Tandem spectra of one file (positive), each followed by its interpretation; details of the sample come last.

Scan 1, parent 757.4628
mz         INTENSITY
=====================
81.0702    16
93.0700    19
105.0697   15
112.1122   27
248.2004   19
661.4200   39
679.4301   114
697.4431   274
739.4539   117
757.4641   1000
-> Likely formula C42H64N2O10 ([M+H]+, ion C42H65N2O10+). RT 9.5 min.
Possible structures for C42H64N2O10 [M+H]+ (probability): CNCCNCC1(O)C2OC(=O)C=C2C2C(CC3(O)C2(C)CCC2C3(O)CC3CC(C(C)C4CCCC4)CCC4C(O)CCC2(C=O)C34OC(C)=O)C1O (in silico), p=5%; CNCCNCC1(O)C2OC(=O)C=C2C2C(CC3(OC(C)=O)C2(C)CCC2C3(O)CC3CC(C(C)C4CCCC4)CCC4C(O)CCC2(C=O)C34O)C1O (in silico), p=3%; CNCCNCC1(O)C2OC(=O)C=C2C2C(CC3(O)C2(C)CCC2C3(O)CC3CC(C(C)C4CCCC4)CCC4C(OC(C)=O)CCC2(C=O)C34O)C1O (in silico), p=3%; not listed, p=89%
Fragment ions: m/z 757.4641 precursor; m/z 739.4539 C42H63N2O9+ loss of H2O; m/z 697.4431 C40H61N2O8+ loss of C2H4O2; m/z 679.4301 C37H61NO10+•; m/z 661.4200 C40H57N2O6+ loss of C2H8O4; m/z 248.2004 C16H26NO+; m/z 112.1122 C7H14N+; m/z 105.0697 C8H9+; m/z 93.0700 C7H9+; m/z 81.0702 C6H9+

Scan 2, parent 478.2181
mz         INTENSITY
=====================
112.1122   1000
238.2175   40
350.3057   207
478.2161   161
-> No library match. Formula candidates: C23H32N3O8+, score 0.11. By mass alone: 112.1122 C7H14N+. RT 9.4 min.

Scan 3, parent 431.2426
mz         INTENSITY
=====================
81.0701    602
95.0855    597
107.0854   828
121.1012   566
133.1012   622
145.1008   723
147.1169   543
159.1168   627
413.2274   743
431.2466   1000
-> Likely formula C25H34O6 ([M+H]+, ion C25H35O6+). RT 10.0 min.
Fragment ions: m/z 431.2466 precursor; m/z 159.1168 C12H15+; m/z 147.1169 C11H15+; m/z 145.1008 C11H13+; m/z 133.1012 C10H13+; m/z 121.1012 C9H13+; m/z 107.0854 C8H11+; m/z 95.0855 C7H11+; m/z 81.0701 C6H9+

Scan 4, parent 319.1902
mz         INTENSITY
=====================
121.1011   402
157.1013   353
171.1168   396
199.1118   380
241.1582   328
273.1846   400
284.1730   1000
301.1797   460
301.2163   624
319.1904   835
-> The ion is C19H27O4+. RT 9.7 min.
Fragment ions: m/z 319.1904 precursor; m/z 301.1797 C19H25O3+ loss of H2O; m/z 273.1846 C18H25O2+ loss of CH2O2; m/z 241.1582 C17H21O+ loss of C2H6O3; m/z 199.1118 C14H15O+ loss of C5H12O3; m/z 171.1168 C13H15+ loss of C6H12O4; m/z 157.1013 C12H13+ loss of C7H14O4; m/z 121.1011 C9H13+ loss of C10H14O4

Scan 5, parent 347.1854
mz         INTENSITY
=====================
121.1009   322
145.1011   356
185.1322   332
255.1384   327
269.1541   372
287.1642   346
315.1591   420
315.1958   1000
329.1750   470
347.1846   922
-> The ion is C20H27O5+. RT 9.6 min.
Fragment ions: m/z 347.1846 precursor; m/z 329.1750 C20H25O4+ loss of H2O; m/z 315.1591 C19H23O4+ loss of CH4O; m/z 287.1642 C18H23O3+ loss of C2H4O2; m/z 269.1541 C18H21O2+ loss of C2H6O3; m/z 255.1384 C17H19O2+ loss of C3H8O3; m/z 185.1322 C14H17+ loss of C6H10O5; m/z 145.1011 C11H13+; m/z 121.1009 C9H13+

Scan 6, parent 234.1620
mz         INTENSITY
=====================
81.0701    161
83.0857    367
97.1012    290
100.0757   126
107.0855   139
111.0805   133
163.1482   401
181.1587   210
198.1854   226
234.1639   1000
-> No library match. No confident formula. Precursor loses HCl to 198.1854. By mass alone: 163.1482 C12H19+, 111.0805 C7H11O+, 107.0855 C8H11+, 100.0757 C5H10NO+, 97.1012 C7H13+, 83.0857 C6H11+, 81.0701 C6H9+. RT 9.8 min.

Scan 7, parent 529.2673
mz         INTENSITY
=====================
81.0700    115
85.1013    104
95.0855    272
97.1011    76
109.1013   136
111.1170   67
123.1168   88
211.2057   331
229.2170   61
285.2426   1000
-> Likely the lipid SQMG 14:0 (C23H44O11S, [M+H]+). RT 9.7 min.
Fragment ions: m/z 285.2426 C17H33O3+; m/z 229.2170 C14H29O2+; m/z 211.2057 C14H27O+; m/z 123.1168 C9H15+; m/z 111.1170 C8H15+; m/z 109.1013 C8H13+; m/z 97.1011 C7H13+; m/z 95.0855 C7H11+; m/z 85.1013 C6H13+; m/z 81.0700 C6H9+

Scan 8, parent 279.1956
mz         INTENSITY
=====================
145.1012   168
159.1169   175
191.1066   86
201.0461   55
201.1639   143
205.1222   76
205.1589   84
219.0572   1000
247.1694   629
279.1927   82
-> The ion is C17H27O3+. RT 9.2 min.
Fragment ions: m/z 279.1927 precursor; m/z 247.1694 C16H23O2+ loss of CH4O; m/z 205.1589 C14H21O+ loss of C3H6O2; m/z 205.1222 C13H17O2+ loss of C4H10O; m/z 201.1639 C15H21+ loss of C2H6O3; m/z 191.1066 C12H15O2+ loss of C5H12O; m/z 159.1169 C12H15+ loss of C5H12O3; m/z 145.1012 C11H13+ loss of C6H14O3

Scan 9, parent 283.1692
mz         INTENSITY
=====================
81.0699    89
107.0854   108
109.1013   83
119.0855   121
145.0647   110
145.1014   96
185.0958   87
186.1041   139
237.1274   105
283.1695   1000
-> Tentative composition C19H23O2+. RT 9.7 min.
Fragment ions: m/z 283.1695 precursor; m/z 237.1274 C17H17O+ loss of C2H6O; m/z 186.1041 C13H14O+•; m/z 185.0958 C13H13O+ loss of C6H10O; m/z 145.1014 C11H13+ loss of C8H10O2; m/z 145.0647 C10H9O+ loss of C9H14O; m/z 119.0855 C9H11+ loss of C10H12O2; m/z 109.1013 C8H13+ loss of C11H10O2; m/z 107.0854 C8H11+ loss of C11H12O2; m/z 81.0699 C6H9+

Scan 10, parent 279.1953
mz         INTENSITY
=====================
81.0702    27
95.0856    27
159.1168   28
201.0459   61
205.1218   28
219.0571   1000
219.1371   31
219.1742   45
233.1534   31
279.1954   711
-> Tentative composition C17H27O3+. RT 10.0 min.

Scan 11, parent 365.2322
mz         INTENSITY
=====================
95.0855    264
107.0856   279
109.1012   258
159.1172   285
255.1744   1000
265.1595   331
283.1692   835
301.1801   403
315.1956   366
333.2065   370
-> Likely formula C21H32O5 ([M+H]+, ion C21H33O5+). RT 9.8 min.
Fragment ions: m/z 333.2065 C20H29O4+ loss of CH4O; m/z 315.1956 C20H27O3+ loss of CH6O2; m/z 301.1801 C19H25O3+ loss of C2H8O2; m/z 283.1692 C19H23O2+ loss of C2H10O3; m/z 265.1595 C19H21O+ loss of C2H12O4; m/z 255.1744 C18H23O+ loss of C3H10O4; m/z 159.1172 C12H15+; m/z 109.1012 C8H13+; m/z 107.0856 C8H11+; m/z 95.0855 C7H11+

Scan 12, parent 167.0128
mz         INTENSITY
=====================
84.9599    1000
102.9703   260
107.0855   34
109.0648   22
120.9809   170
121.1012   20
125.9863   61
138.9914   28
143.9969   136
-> Reads as inorganic or metal-containing ion. RT 9.1 min.

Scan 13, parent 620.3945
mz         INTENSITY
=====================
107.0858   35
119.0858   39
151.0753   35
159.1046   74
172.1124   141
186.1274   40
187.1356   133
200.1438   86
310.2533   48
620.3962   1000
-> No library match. Formula candidates: C38H54NO6+, score 0.62. Assuming C38H54NO6+: peaks explained: 310.2533 C22H32N+, 200.1438 C14H18N+, 186.1274 C13H16N+, 172.1124 C12H14N+, 151.0753 C9H11O2+, 119.0858 C9H11+, 107.0858 C8H11+. RT 9.4 min.

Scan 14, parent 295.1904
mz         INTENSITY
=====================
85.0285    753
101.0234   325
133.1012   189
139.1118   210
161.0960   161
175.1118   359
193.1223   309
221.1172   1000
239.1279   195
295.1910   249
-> Likely formula C17H26O4 ([M+H]+, ion C17H27O4+). RT 9.6 min.
Fragment ions: m/z 295.1910 precursor; m/z 239.1279 C13H19O4+ loss of C4H8; m/z 221.1172 C13H17O3+ loss of C4H10O; m/z 193.1223 C12H17O2+ loss of C5H10O2; m/z 175.1118 C12H15O+ loss of C5H12O3; m/z 161.0960 C11H13O+ loss of C6H14O3; m/z 139.1118 C9H15O+ loss of C8H12O3; m/z 133.1012 C10H13+ loss of C7H14O4; m/z 101.0234 C4H5O3+ loss of C13H22O; m/z 85.0285 C4H5O2+

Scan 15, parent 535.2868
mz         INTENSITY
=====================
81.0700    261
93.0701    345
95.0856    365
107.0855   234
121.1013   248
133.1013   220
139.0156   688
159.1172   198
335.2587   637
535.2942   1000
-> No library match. Formula candidates: C27H44NaO9+, score 0.13. By mass alone: 159.1172 C12H15+, 133.1013 C10H13+, 121.1013 C9H13+, 107.0855 C8H11+, 95.0856 C7H11+, 93.0701 C7H9+, 81.0700 C6H9+. RT 9.8 min.

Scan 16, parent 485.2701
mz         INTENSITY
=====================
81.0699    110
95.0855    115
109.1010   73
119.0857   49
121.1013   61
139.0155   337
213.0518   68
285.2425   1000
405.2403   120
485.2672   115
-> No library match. No confident formula. By mass alone: 121.1013 C9H13+, 109.1010 C8H13+, 95.0855 C7H11+, 81.0699 C6H9+. RT 9.7 min.

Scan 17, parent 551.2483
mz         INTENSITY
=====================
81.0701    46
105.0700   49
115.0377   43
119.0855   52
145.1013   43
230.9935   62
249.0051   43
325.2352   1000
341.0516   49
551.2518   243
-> Likely the lipid SQMG 14:0 (C23H44O11S, [M+Na]+). RT 9.6 min.
Fragment ions: m/z 551.2518 precursor; m/z 341.0516 C9H18NaO10S+; m/z 325.2352 C17H34NaO4+; m/z 249.0051 C6H10NaO7S+; m/z 145.1013 C11H13+; m/z 119.0855 C9H11+; m/z 105.0700 C8H9+; m/z 81.0701 C6H9+

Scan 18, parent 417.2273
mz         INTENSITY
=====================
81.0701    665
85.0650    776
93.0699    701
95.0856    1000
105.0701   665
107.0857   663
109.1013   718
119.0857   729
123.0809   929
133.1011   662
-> Likely formula C24H32O6 ([M+H]+, ion C24H33O6+). RT 9.5 min.
Possible structures for C24H32O6 [M+H]+ (probability): COC(=O)C1CC2=CC(=O)CCC2(C)C2C(O)CC3(C)C(CCC34CCC(=O)O4)C12, p=7%; Atranone C, CC1=CCC2=C(C(C)C)CC(=O)OC2(C)CCC(C)=C2OC(=O)C3C2C1OC3(C)O, p=6%; not listed, p=87%
Fragment ions: m/z 133.1011 C10H13+; m/z 123.0809 C8H11O+; m/z 119.0857 C9H11+; m/z 109.1013 C8H13+; m/z 107.0857 C8H11+; m/z 105.0701 C8H9+; m/z 95.0856 C7H11+; m/z 93.0699 C7H9+; m/z 85.0650 C5H9O+; m/z 81.0701 C6H9+

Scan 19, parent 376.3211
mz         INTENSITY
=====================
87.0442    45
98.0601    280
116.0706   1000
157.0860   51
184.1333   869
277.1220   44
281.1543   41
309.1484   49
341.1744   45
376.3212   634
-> Likely formula C24H41NO2 ([M+H]+, ion C24H42NO2+). RT 9.5 min.
Fragment ions: m/z 376.3212 precursor; m/z 184.1333 C10H18NO2+ loss of C14H24; m/z 116.0706 C5H10NO2+; m/z 98.0601 C5H8NO+; m/z 87.0442 C4H7O2+

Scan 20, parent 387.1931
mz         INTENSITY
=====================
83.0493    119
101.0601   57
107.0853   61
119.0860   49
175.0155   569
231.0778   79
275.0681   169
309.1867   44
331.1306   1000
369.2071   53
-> Tentative composition C21H27N2O5+. RT 9.6 min.

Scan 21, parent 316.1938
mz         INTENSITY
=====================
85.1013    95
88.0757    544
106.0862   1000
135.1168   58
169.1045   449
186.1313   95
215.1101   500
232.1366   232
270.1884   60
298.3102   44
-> Likely formula C16H29NO3S ([M+H]+, ion C16H30NO3S+). A better scan would help confirm this. RT 9.9 min.
Fragment ions: m/z 270.1884 C15H28NOS+ loss of CH2O2; m/z 232.1366 C11H22NO2S+ loss of C5H8O; m/z 215.1101 C11H19O2S+ loss of C5H11NO; m/z 186.1313 C10H20NS+ loss of C6H10O3; m/z 169.1045 C10H17S+ loss of C6H13NO3; m/z 135.1168 C10H15+ loss of C6H15NO3S; m/z 106.0862 C4H12NO2+; m/z 88.0757 C4H10NO+; m/z 85.1013 C6H13+

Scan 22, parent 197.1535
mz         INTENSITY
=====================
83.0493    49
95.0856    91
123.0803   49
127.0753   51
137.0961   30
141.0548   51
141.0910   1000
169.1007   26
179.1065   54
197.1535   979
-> Likely formula C12H20O2 ([M+H]+, ion C12H21O2+). RT 9.9 min.
Fragment ions: m/z 197.1535 precursor; m/z 141.0910 C8H13O2+ loss of C4H8; m/z 127.0753 C7H11O2+ loss of C5H10; m/z 123.0803 C8H11O+ loss of C4H10O; m/z 95.0856 C7H11+ loss of C5H10O2; m/z 83.0493 C5H7O+ loss of C7H14O

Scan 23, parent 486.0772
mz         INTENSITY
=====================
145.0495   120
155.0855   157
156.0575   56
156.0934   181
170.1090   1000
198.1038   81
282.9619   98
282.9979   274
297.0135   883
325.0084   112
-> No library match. No confident formula. Precursor loses C8H13NO5 to 282.9979. By mass alone: 155.0855 C12H11+, 145.0495 C6H9O4+. RT 9.6 min.

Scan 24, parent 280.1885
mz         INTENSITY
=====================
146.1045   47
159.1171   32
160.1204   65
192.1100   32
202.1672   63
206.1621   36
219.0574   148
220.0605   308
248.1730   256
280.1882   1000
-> The ion is C14H27NNaO3+. Another ion of the same compound would help confirm this. RT 9.2 min.

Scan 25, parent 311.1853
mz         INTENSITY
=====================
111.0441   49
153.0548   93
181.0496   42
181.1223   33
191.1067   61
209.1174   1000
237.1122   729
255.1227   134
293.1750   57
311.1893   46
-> Likely formula C17H26O5 ([M+H]+, ion C17H27O5+). RT 9.2 min.
Fragment ions: m/z 293.1750 C17H25O4+ loss of H2O; m/z 255.1227 C13H19O5+ loss of C4H8; m/z 237.1122 C13H17O4+ loss of C4H10O; m/z 209.1174 C12H17O3+ loss of C5H10O2; m/z 191.1067 C12H15O2+ loss of C5H12O3; m/z 181.0496 C9H9O4+ loss of C8H18O; m/z 153.0548 C8H9O3+ loss of C9H18O2; m/z 111.0441 C6H7O2+

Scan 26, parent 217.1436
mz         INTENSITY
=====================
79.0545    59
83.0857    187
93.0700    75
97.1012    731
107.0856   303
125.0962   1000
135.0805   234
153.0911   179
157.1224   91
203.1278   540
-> [M+H]+ of C11H20O4, probably Dimethyl azelate, COC(=O)CCCCCCCC(=O)OC. Likely class: Fatty Acyls. RT 9.3 min.
Possible structures for C11H20O4 [M+H]+ (probability): Dimethyl azelate, COC(=O)CCCCCCCC(=O)OC, p=71%; 10-Methoxy-10-oxodecanoic acid, COC(=O)CCCCCCCCC(=O)O, p=4%; not listed, p=25%
Fragment ions: m/z 203.1278 C10H19O4+ loss of CH2; m/z 157.1224 C9H17O2+ from *CCCCCCCC(=O)OC; m/z 153.0911 C9H13O2+ loss of C2H8O2; m/z 135.0805 C9H11O+ loss of C2H10O3; m/z 125.0962 C8H13O+ loss of C3H8O3; m/z 107.0856 C8H11+ loss of C3H10O4; m/z 97.1012 C7H13+ loss of C4H8O4; m/z 93.0700 C7H9+ loss of C4H12O4; m/z 83.0857 C6H11+ loss of C5H10O4; m/z 79.0545 C6H7+ loss of C5H14O4

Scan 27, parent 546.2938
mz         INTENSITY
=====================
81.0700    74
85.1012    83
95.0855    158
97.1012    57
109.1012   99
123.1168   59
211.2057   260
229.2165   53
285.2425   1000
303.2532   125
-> Tentatively the lipid SQMG 14:0 (C23H44O11S, [M+NH4]+). RT 9.6 min.
Fragment ions: m/z 303.2532 C17H35O4+; m/z 285.2425 C17H33O3+; m/z 229.2165 C14H29O2+; m/z 211.2057 C14H27O+; m/z 123.1168 C9H15+; m/z 109.1012 C8H13+; m/z 97.1012 C7H13+; m/z 95.0855 C7H11+; m/z 85.1012 C6H13+; m/z 81.0700 C6H9+

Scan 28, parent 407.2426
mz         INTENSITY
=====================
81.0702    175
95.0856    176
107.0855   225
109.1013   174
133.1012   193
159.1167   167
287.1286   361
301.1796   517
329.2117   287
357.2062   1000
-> Likely formula C23H34O6 ([M+H]+, ion C23H35O6+). RT 10.0 min.
Fragment ions: m/z 357.2062 C22H29O4+ loss of CH6O2; m/z 329.2117 C21H29O3+ loss of C2H6O3; m/z 301.1796 C19H25O3+ loss of C4H10O3; m/z 159.1167 C12H15+; m/z 133.1012 C10H13+; m/z 109.1013 C8H13+; m/z 107.0855 C8H11+; m/z 95.0856 C7H11+; m/z 81.0702 C6H9+

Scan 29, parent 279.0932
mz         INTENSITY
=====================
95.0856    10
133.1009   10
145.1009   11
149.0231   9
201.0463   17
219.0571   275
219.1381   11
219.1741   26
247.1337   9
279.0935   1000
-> The ion is C18H16OP+. RT 9.9 min.

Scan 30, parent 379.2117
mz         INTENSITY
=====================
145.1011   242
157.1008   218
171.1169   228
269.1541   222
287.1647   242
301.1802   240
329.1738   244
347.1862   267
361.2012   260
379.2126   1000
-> Likely formula C21H30O6 ([M+H]+, ion C21H31O6+). RT 9.5 min.
Fragment ions: m/z 379.2126 precursor; m/z 361.2012 C21H29O5+ loss of H2O; m/z 347.1862 C20H27O5+ loss of CH4O; m/z 301.1802 C19H25O3+ loss of C2H6O3; m/z 287.1647 C18H23O3+ loss of C3H8O3; m/z 269.1541 C18H21O2+ loss of C3H10O4; m/z 171.1169 C13H15+; m/z 157.1008 C12H13+; m/z 145.1011 C11H13+

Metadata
Source given for the study: environmental samples
Instrument: Q Exactive
Material: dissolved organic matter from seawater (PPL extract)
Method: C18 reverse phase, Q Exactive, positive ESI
Extract: solid phase extraction (PPL), methanol
Project: Lab ETNP 2017 and 2018
MassIVE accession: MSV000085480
